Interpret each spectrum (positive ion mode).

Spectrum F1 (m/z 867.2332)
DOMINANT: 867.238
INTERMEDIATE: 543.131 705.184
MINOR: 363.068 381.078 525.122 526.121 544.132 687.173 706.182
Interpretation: Precursor loses C6H10O5 to 705.184, C6H12O6 to 687.173, C12H20O10 to 543.131. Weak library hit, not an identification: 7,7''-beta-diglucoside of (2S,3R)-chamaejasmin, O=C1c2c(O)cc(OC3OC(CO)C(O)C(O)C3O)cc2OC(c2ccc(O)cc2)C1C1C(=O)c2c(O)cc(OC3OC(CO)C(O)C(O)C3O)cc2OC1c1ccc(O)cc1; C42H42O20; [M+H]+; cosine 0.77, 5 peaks. It comes off at 0.3 min.

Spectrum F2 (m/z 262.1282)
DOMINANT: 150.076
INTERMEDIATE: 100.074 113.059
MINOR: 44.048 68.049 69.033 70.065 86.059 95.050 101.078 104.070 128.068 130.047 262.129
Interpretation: Precursor loses C6H10O5 to 100.074. C11H20NO6+; most likely C11H19NO6 as [M+H]+. No structure assigned. This scan alone may not settle the call. It comes off at 0.7 min.

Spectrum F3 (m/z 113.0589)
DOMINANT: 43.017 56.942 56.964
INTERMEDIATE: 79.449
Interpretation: Best ion formula, uncertain: C6H9O2+. Some main peaks are unassigned, so the spectrum may be mixed. It comes off at 1.0 min.

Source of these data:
Sample origin: Penicillium atrosanguineum
Mass spectrometer: 6545 Q-TOF LC/MS
Time: 11 days
Genotype: wild type
Extract: methanol 1:1
Strain: 34669
Medium: YES
Study: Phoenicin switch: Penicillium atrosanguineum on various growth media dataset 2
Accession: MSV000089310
